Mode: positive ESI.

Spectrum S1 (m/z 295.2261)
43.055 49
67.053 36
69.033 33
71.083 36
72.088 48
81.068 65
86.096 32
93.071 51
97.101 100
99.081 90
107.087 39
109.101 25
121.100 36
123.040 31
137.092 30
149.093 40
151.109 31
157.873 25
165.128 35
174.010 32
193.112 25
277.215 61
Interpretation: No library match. Formula: undetermined. Precursor loses H2O to 277.215. Small ions: 109.101 C8H13+, 99.081 C6H11O+, 97.101 C7H13+, 86.096 C5H12N+, 69.033 C4H5O+, 43.055 C3H7+. Commonly read as 86.096 (leucine or isoleucine immonium), though other structures fit.

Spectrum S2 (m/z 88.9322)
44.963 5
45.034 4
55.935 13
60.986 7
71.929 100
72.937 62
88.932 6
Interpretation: Likely inorganic or metal-containing ion.

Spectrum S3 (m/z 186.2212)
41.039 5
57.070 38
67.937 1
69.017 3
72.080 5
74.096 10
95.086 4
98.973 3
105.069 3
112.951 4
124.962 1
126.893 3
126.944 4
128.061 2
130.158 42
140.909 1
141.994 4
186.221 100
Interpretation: Ion formula probably C12H28N+. The call may need more than this one scan.
Annotated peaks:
  41.039 C3H5+
  57.070 C4H9+
  72.080 C4H10N+
  74.096 C4H12N+
  130.158 C8H20N+ (loss of C4H8)
  186.221 precursor

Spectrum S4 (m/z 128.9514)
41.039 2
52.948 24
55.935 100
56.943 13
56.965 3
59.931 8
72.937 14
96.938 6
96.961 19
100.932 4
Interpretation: Likely inorganic or metal-containing ion.

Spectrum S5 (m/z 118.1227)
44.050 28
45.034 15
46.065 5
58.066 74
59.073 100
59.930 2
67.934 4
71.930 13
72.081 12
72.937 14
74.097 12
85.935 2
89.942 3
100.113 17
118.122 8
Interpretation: [M+H]+ of C6H15NO, probably N,N-Diethylethanolamine, CCN(CC)CCO. Likely class: Organonitrogen compounds.
Ranked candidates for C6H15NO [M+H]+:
  N,N-Diethylethanolamine, CCN(CC)CCO 0.79
  something else 0.21
Annotated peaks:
  44.050 C2H6N+ (loss of C4H10O)
  45.034 C2H5O+ (loss of C4H11N)
  46.065 C2H8N+ (loss of C4H8O)
  58.066 C3H8N+ (loss of C3H8O)
  72.081 C4H10N+ (loss of C2H6O)
  74.097 C4H12N+ (loss of C2H4O)
  100.113 C6H14N+ (loss of H2O)
  118.122 precursor

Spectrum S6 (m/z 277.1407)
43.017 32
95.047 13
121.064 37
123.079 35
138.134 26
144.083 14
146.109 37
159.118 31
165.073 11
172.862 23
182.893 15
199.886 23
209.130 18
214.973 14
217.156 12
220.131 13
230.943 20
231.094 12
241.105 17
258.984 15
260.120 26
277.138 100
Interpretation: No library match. Formula: undetermined. Small ions: 43.017 C2H3O+.

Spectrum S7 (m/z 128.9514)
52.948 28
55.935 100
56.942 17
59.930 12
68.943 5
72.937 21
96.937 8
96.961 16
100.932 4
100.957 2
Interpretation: Likely inorganic or metal-containing ion.

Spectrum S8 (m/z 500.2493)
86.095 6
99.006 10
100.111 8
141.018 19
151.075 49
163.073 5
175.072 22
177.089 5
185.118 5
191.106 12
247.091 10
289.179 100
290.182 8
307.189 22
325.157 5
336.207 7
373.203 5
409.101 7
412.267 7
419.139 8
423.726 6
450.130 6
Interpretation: Ion C24H38NO10+, likely [M+NH4]+ of C24H34O10; structure open.
Annotated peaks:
  141.018 C6H5O4+
  151.075 C9H11O2+
  191.106 C12H15O2+
  289.179 C18H25O3+
  307.189 C18H27O4+
  412.267 C22H38NO6+ (loss of C2O4)

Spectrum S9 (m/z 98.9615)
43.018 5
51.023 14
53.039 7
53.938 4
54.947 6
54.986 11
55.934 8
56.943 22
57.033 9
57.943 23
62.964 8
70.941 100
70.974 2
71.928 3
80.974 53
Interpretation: Likely inorganic or metal-containing ion.

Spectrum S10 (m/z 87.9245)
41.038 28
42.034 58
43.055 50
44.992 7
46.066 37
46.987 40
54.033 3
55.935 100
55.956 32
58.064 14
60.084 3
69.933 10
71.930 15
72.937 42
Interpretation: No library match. Formula: undetermined.

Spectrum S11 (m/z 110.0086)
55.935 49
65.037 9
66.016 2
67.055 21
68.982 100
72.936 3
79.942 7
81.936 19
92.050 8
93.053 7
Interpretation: Likely inorganic or metal-containing ion.

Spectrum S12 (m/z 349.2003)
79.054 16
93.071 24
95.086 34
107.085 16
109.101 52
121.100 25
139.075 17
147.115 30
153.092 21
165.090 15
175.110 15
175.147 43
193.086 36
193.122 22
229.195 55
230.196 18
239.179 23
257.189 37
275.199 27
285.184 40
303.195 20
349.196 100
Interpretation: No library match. Formula: undetermined. Precursor loses CH2O2 to 303.195, CH2O2 + H2O to 285.184, C2H2O3 to 275.199. Small ions: 121.100 C9H13+, 109.101 C8H13+, 107.085 C8H11+, 95.086 C7H11+, 79.054 C6H7+.

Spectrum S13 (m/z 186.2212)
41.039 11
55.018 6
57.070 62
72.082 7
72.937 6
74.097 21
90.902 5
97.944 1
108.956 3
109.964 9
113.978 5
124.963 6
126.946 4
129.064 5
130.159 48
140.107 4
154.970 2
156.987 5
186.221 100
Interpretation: Ion formula probably C12H28N+. The call may need more than this one scan.
Annotated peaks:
  41.039 C3H5+
  57.070 C4H9+
  72.082 C4H10N+
  74.097 C4H12N+
  130.159 C8H20N+ (loss of C4H8)
  186.221 precursor

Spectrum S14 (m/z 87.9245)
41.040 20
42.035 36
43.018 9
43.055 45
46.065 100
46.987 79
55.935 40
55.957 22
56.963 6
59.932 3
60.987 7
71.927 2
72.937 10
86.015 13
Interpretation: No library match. Formula: undetermined.

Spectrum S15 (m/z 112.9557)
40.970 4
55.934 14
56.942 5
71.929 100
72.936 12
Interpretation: Likely inorganic or metal-containing ion.

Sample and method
Species: Homo sapiens
Instrument: 6545 Q-TOF LC/MS
Dataset: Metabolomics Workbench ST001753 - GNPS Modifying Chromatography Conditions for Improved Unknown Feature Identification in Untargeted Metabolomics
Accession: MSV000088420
